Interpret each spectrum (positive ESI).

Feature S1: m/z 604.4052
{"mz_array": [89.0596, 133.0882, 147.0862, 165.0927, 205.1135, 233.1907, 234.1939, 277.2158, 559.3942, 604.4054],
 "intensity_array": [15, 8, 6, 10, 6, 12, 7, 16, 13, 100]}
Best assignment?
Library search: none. No confident formula. Retention 9.3 min.

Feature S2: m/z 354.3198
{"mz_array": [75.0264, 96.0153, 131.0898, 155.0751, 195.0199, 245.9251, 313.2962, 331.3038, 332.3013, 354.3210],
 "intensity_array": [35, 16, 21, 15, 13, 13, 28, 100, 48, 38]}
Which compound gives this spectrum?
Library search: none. No confident formula. Retention 9.3 min.

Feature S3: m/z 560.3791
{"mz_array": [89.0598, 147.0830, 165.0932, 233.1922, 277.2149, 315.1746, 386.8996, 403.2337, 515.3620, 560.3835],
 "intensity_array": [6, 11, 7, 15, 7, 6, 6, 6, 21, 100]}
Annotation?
Ion formula probably C29H54NO9+. This spectrum alone may not be enough to confirm it. Retention 9.3 min.

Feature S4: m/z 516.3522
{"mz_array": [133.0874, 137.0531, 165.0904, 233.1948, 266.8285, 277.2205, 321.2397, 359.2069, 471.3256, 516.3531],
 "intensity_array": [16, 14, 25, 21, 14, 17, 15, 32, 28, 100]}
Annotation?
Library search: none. No confident formula. Retention 9.4 min.

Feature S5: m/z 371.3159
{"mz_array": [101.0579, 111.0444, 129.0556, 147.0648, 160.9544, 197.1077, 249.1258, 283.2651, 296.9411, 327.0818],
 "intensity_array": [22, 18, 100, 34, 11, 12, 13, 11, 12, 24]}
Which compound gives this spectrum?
Ion formula probably C22H43O4+. Retention 9.4 min.

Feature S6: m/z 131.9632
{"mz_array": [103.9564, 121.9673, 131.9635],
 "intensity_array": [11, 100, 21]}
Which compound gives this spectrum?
Likely inorganic or metal-containing ion. Estimated probability 0.80. Retention 9.4 min.

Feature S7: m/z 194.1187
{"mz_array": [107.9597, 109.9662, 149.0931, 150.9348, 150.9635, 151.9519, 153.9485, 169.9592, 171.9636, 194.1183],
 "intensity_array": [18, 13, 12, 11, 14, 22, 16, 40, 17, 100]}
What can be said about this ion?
Ion formula probably C11H16NO2+. This scan alone may not settle the call. Much of the strong signal is not assigned to this ion. Retention 9.4 min.

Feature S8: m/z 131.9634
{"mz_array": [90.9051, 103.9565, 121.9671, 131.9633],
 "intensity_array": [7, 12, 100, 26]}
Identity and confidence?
Likely inorganic or metal-containing ion. Estimated probability 0.80. Retention 9.5 min.

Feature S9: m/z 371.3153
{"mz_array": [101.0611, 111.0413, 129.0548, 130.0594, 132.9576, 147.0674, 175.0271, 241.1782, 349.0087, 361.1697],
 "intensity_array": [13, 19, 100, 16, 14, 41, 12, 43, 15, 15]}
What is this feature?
Ion formula probably C22H43O4+. Much of the strong signal is not assigned to this ion. Retention 9.5 min.

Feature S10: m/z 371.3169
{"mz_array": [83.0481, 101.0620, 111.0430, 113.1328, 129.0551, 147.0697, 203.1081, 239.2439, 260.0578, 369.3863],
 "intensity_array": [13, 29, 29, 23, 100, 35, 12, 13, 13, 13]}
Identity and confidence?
Ion formula probably C22H43O4+. Retention 9.5 min.

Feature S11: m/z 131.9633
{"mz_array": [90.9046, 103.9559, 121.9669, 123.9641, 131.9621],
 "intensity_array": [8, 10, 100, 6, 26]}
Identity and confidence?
Likely inorganic or metal-containing ion. Estimated probability 0.80. Retention 9.5 min.

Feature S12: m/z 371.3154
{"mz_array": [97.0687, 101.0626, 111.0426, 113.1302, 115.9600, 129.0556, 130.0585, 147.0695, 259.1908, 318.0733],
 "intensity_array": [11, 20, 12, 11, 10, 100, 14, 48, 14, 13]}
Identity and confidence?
Composition C22H43O4+; not identified further. Retention 9.5 min.

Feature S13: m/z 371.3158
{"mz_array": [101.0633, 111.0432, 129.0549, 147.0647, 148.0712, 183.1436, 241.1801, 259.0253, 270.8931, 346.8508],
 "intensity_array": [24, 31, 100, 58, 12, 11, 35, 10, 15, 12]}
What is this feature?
Composition C22H43O4+; not identified further. Retention 9.5 min.

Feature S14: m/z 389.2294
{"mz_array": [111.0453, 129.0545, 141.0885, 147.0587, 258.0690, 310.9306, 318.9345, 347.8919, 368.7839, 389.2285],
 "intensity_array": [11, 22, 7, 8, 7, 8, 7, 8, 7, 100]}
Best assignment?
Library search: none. No confident formula. Retention 9.5 min.

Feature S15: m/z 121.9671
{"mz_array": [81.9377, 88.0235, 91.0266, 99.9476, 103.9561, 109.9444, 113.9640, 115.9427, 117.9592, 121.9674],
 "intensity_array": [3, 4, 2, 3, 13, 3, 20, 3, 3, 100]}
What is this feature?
Likely inorganic or metal-containing ion. Estimated probability 0.80. Retention 9.6 min.

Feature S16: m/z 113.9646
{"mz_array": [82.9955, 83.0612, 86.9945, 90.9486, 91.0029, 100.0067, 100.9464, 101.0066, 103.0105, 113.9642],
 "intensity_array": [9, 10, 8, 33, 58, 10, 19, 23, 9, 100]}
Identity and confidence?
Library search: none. No confident formula. Retention 9.6 min.

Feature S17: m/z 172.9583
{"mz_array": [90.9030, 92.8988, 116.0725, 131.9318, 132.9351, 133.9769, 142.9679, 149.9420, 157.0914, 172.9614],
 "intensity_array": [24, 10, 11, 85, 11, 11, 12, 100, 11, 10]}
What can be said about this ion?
Likely inorganic or metal-containing ion. Estimated probability 0.80. Retention 9.6 min.

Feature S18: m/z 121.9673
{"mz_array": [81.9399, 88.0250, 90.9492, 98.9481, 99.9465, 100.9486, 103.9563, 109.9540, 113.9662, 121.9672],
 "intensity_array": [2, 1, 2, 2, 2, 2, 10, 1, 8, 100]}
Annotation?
Likely inorganic or metal-containing ion. Estimated probability 0.80. Retention 9.6 min.

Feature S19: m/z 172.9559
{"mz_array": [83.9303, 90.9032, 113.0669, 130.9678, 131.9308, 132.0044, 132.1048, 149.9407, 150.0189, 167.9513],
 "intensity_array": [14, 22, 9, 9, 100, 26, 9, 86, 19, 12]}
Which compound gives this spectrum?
Likely inorganic or metal-containing ion. Estimated probability 0.80. Retention 9.6 min.

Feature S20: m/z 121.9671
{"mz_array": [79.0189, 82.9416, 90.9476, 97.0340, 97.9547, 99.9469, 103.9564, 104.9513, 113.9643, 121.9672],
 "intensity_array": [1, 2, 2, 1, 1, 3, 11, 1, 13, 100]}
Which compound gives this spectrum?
Likely inorganic or metal-containing ion. This scan alone may not settle the call. Estimated probability 0.78. Retention 9.6 min.

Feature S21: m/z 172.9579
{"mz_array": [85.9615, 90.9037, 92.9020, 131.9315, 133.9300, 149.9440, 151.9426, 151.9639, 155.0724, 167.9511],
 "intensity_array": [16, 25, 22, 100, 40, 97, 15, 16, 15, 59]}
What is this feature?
Likely inorganic or metal-containing ion. Estimated probability 0.65. Retention 9.6 min.

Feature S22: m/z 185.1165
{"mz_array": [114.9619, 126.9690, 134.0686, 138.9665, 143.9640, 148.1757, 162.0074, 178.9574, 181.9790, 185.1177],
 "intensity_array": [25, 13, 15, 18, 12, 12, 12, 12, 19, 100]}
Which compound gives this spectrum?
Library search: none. No confident formula. Retention 9.6 min.

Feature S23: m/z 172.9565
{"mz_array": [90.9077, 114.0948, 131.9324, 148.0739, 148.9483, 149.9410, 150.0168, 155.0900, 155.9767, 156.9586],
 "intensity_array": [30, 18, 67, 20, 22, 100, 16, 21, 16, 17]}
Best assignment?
Likely inorganic or metal-containing ion. This scan alone may not settle the call. Estimated probability 0.78. Retention 9.6 min.

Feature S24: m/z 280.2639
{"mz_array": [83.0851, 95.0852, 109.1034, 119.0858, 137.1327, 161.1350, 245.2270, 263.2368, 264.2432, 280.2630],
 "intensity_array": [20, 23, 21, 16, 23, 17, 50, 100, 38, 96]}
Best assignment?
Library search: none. No confident formula. Retention 9.6 min.

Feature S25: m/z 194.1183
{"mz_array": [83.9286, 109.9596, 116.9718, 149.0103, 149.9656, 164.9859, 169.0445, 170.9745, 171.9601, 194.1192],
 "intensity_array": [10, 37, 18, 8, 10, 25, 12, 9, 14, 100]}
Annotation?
Ion formula probably C11H16NO2+. This scan alone may not settle the call. Much of the strong signal is not assigned to this ion. Retention 9.6 min.

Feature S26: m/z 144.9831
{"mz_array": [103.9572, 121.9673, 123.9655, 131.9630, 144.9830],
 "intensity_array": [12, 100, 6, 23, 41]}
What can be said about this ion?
Ion formula probably C5H2N2NaS+. This spectrum alone may not be enough to confirm it. Much of the strong signal is not assigned to this ion. Retention 9.6 min.

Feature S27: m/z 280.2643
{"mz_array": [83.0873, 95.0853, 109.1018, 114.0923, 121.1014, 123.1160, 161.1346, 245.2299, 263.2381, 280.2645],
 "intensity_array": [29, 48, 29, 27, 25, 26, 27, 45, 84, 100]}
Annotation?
Tentatively the lipid FA 18:2 amide (C18H33NO, [M+H]+). Estimated probability 0.58. Retention 9.6 min.
Peak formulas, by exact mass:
- 109.1018: C8H13+ (loss of C10H21NO)
- 114.0923: C6H12NO+ (loss of C12H22)
- 121.1014: C9H13+ (loss of C9H21NO)
- 245.2299: C18H29+ (loss of H2O + NH3)
- 263.2381: C18H31O+ (loss of NH3)
- 280.2645: C18H34NO+ precursor

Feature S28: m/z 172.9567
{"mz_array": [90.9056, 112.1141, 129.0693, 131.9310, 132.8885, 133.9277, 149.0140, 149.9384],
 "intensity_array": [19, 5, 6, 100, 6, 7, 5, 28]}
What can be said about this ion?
Likely inorganic or metal-containing ion. Estimated probability 0.80. Retention 9.6 min.

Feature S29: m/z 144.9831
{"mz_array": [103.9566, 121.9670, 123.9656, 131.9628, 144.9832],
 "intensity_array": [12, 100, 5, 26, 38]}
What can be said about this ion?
Ion formula probably C5H2N2NaS+. This spectrum alone may not be enough to confirm it. Much of the strong signal is not assigned to this ion. Retention 9.7 min.

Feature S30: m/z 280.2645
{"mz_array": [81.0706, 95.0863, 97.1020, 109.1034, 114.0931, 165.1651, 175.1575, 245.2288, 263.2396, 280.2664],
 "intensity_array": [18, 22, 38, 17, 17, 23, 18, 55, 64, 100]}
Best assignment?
Tentatively the lipid FA 18:2 amide (C18H33NO, [M+H]+). Estimated probability 0.58. Retention 9.7 min.
Peak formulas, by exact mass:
- 81.0706: C6H9+ (loss of C12H25NO)
- 95.0863: C7H11+ (loss of C11H23NO)
- 97.1020: C7H13+ (loss of C11H21NO)
- 114.0931: C6H12NO+ (loss of C12H22)
- 165.1651: C12H21+ (loss of C6H13NO)
- 245.2288: C18H29+ (loss of H2O + NH3)
- 263.2396: C18H31O+ (loss of NH3)
- 280.2664: C18H34NO+ precursor

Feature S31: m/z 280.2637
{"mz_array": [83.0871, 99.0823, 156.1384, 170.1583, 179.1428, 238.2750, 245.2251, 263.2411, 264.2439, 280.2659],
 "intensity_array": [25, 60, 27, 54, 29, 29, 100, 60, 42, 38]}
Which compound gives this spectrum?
Ion formula probably C18H34NO+. Much of the strong signal is not assigned to this ion. Retention 9.7 min.

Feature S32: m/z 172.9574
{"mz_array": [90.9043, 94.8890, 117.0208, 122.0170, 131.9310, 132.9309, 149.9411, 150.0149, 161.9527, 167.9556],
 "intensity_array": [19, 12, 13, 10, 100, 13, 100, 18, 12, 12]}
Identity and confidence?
Likely inorganic or metal-containing ion. Estimated probability 0.80. Retention 9.7 min.

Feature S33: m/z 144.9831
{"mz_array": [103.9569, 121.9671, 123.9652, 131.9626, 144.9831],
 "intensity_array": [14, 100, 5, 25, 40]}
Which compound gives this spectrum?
Ion formula probably C5H2N2NaS+. This spectrum alone may not be enough to confirm it. Much of the strong signal is not assigned to this ion. Retention 9.7 min.

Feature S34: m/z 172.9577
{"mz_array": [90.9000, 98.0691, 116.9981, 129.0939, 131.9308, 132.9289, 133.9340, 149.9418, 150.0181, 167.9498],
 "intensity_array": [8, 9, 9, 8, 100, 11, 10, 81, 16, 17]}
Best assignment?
Likely inorganic or metal-containing ion. Estimated probability 0.80. Retention 9.7 min.

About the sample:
Source: Mus musculus
Acquired on: maXis 4G
Study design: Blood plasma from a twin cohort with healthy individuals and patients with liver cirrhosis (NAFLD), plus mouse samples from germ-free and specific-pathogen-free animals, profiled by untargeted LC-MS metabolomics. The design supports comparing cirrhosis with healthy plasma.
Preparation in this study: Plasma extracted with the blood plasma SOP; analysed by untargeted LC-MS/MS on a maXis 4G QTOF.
Group: germ-free mouse
Study: Nobel twin study blood plasma
Tags: blood, serum, twins, NAFLD, Cirrhosis
